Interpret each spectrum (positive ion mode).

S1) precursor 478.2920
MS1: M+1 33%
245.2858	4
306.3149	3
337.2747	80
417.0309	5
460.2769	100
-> Tentative composition C23H45NO7P+. Retention time: 2371 s. Collision energy 35.

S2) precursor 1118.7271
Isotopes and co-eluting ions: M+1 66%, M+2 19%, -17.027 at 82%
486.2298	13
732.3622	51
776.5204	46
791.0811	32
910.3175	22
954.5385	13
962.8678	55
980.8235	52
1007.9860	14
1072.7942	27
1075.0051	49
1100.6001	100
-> Tentative composition C60H96N9O11+. This ion alone may not settle the call. Much of the strong signal is not assigned to this ion. Retention time: 2294 s. Collision energy 35.

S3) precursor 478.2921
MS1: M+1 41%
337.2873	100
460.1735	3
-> Tentative composition C23H45NO7P+. This scan alone may not settle the call. Confidence 0.70. Retention time: 2338 s. Collision energy 35.
Peak assignments: 337.2873 C18H42O3P+

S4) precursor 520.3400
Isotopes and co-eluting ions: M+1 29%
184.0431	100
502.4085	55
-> Tentative composition C26H51NO7P+. This scan alone may not settle the call. Confidence 0.77. Retention time: 2359 s. Collision energy 35.

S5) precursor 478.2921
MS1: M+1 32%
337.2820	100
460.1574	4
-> Tentative composition C23H45NO7P+. This scan alone may not settle the call. Retention time: 2330 s. Collision energy 35.

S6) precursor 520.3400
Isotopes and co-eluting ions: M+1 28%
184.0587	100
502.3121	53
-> A weak lead: LPC 18:2, C26H50NO7P, [M+H]+. This scan alone may not settle the call. Confidence 0.67. Retention time: 2353 s. Collision energy 35.
Peak assignments: 184.0587 C8H10NO4+

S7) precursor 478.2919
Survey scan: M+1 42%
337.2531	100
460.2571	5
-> A weak lead: LPE 18:2, C23H44NO7P, [M+H]+. This scan alone may not settle the call. Confidence 0.67. Retention time: 2334 s. Collision energy 35.

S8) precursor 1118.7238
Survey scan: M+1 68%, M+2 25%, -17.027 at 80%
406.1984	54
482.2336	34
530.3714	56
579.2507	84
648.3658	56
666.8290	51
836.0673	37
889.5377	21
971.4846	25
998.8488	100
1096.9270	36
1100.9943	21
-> Tentative composition C60H96N9O11+. This ion alone may not settle the call. Much of the strong signal is not assigned to this ion. Retention time: 2263 s. Collision energy 35.

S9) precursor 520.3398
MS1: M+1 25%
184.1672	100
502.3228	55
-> Tentative composition C26H51NO7P+. This scan alone may not settle the call. Much of the strong signal is not assigned to this ion. Retention time: 2356 s. Collision energy 35.

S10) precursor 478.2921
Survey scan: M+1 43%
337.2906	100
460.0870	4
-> A weak lead: LPE 18:2, C23H44NO7P, [M+H]+. This scan alone may not settle the call. Confidence 0.67. Retention time: 2336 s. Collision energy 35.

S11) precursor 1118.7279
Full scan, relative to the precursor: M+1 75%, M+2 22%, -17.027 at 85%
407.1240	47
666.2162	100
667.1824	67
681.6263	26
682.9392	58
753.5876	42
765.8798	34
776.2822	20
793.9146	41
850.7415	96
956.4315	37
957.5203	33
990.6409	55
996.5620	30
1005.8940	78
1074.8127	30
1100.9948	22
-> Tentative composition C60H96N9O11+. This ion alone may not settle the call. Much of the strong signal is not assigned to this ion. Retention time: 2324 s. Collision energy 35.

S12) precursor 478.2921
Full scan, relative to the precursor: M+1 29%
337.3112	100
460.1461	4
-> Tentative composition C23H45NO7P+. This scan alone may not settle the call. Confidence 0.70. Retention time: 2332 s. Collision energy 35.
Peak assignments: 337.3112 C22H41O2+

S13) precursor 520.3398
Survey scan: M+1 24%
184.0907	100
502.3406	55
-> Tentative composition C26H51NO7P+. This scan alone may not settle the call. Much of the strong signal is not assigned to this ion. Retention time: 2362 s. Collision energy 35.

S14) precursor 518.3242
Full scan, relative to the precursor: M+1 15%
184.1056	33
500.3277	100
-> Tentative composition C26H49NO7P+. This scan alone may not settle the call. Much of the strong signal is not assigned to this ion. Retention time: 2258 s. Collision energy 35.

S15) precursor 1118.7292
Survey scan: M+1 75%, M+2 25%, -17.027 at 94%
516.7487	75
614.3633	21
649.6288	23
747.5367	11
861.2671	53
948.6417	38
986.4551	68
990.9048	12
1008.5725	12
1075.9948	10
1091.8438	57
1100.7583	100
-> Tentative composition C60H96N9O11+. This ion alone may not settle the call. Much of the strong signal is not assigned to this ion. Retention time: 2350 s. Collision energy 35.

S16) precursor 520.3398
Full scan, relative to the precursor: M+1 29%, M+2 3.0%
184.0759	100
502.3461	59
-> Likely the lipid LPC 18:2 (C26H50NO7P, [M+H]+). Confidence 0.72. Retention time: 2357 s. Collision energy 35.
Peak assignments: 184.0759 C12H10NO+

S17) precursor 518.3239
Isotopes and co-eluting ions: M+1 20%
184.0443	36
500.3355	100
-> Ion formula C26H49NO7P+; adduct and structure open. This scan alone may not settle the call. Much of the strong signal is not assigned to this ion. Retention time: 2256 s. Collision energy 35.

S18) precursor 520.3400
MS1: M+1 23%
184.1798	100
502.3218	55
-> Tentative composition C26H51NO7P+. This scan alone may not settle the call. Much of the strong signal is not assigned to this ion. Retention time: 2364 s. Collision energy 35.

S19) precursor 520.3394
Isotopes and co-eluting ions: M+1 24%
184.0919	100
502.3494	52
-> Tentative composition C26H51NO7P+. This scan alone may not settle the call. Much of the strong signal is not assigned to this ion. Retention time: 2354 s. Collision energy 35.

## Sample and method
Study organism: Brassica oleracea var. capitata
Mass spectrometer: LTQ-FT (Thermo Fisher Scientific)
This injection: organism: Brassica oleracea var. capitata; tissue: leaf; cultivar: YR Tenkuu
Dataset: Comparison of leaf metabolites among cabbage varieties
